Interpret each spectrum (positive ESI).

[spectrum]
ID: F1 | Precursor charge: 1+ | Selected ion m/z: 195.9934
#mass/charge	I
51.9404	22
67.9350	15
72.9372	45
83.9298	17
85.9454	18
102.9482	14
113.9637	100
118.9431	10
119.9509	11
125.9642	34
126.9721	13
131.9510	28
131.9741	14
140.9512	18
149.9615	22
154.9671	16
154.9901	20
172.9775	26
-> Reads as inorganic or metal-containing ion. Estimated probability 0.80. Observed at 5.9 min.

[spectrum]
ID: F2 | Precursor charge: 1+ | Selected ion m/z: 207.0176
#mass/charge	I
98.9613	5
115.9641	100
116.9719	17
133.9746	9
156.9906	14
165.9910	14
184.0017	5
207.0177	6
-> Reads as inorganic or metal-containing ion. Estimated probability 0.80. Observed at 5.9 min.

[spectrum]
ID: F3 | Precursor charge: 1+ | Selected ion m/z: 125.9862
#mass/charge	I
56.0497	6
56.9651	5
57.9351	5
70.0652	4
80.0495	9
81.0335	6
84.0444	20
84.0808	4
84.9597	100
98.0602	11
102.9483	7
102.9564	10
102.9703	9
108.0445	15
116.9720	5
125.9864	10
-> Probably not a sample metabolite as such: calcium adduct ion, CaC3H4NO2+. Estimated probability 0.65. Observed at 5.9 min.

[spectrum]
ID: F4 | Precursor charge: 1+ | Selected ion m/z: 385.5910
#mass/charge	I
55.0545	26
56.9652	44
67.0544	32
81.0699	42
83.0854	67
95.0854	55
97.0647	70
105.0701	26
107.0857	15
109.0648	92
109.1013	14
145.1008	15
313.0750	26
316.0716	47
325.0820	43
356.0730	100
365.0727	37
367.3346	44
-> Low-mass fragments fit 145.1008 C11H13+, 109.1013 C8H13+, 109.0648 C7H9O+, 107.0857 C8H11+, 105.0701 C8H9+, 97.0647 C6H9O+, 95.0854 C7H11+, 83.0854 C6H11+, 81.0699 C6H9+, 67.0544 C5H7+, 55.0545 C4H7+. Observed at 5.9 min.

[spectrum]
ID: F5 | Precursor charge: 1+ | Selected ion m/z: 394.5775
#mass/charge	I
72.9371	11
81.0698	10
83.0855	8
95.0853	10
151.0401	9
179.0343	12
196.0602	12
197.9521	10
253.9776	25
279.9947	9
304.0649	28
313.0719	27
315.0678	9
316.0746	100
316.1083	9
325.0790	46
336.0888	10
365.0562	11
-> Low-mass fragments fit 95.0853 C7H11+, 83.0855 C6H11+, 81.0698 C6H9+. Observed at 5.9 min.

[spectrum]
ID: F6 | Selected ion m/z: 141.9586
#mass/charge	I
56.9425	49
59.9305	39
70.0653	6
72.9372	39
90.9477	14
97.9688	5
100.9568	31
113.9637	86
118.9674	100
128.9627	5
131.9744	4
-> Reads as inorganic or metal-containing ion. Estimated probability 0.80. Observed at 5.9 min.

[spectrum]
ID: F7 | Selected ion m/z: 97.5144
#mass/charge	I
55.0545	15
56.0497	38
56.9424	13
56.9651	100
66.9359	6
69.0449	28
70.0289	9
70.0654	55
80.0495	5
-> No confident match or formula. Observed at 5.9 min.

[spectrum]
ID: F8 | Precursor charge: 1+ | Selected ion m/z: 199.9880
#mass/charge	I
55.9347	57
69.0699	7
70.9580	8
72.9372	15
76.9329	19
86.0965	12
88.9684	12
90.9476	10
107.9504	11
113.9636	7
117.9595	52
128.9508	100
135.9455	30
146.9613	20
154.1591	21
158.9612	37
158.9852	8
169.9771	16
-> Reads as inorganic or metal-containing ion. Estimated probability 0.80. Observed at 5.9 min.

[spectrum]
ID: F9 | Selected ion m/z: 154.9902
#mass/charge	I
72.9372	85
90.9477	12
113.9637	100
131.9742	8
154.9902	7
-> Reads as inorganic or metal-containing ion. Estimated probability 0.80. Observed at 5.9 min.

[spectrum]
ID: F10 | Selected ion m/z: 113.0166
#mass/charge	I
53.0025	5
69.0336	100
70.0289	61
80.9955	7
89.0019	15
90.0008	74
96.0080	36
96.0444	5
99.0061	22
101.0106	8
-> Unknown. Observed at 5.9 min.

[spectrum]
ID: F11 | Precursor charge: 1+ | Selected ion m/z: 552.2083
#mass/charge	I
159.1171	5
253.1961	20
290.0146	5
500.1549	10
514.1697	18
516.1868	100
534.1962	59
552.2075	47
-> Mass differences fit 2 H2O to 516.1868. Low-mass fragments fit 159.1171 C12H15+. Observed at 5.9 min.

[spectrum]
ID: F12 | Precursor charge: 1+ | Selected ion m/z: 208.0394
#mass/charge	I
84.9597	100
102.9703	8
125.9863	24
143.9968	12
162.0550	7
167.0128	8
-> Probably not a sample metabolite as such: calcium adduct ion, CaC7H10N3O2+. Estimated probability 0.67. Observed at 6.0 min.

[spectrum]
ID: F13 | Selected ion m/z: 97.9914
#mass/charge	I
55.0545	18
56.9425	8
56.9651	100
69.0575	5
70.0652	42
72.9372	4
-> No annotation. Observed at 6.0 min.

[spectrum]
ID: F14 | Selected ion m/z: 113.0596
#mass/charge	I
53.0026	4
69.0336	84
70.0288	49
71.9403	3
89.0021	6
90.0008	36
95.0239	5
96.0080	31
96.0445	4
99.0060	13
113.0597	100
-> The ion is C6H9O2+. Observed at 6.0 min.

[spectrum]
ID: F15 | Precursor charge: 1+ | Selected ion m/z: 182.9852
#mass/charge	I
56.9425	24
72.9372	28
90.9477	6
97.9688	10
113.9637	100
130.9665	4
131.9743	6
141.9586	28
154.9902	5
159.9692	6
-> Reads as inorganic or metal-containing ion. Estimated probability 0.80. Observed at 6.0 min.

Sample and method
MS platform: Q Exactive
Sample: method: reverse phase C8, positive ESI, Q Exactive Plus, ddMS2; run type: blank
Dataset: Mice GIMap Large-Intestine Positive
Repository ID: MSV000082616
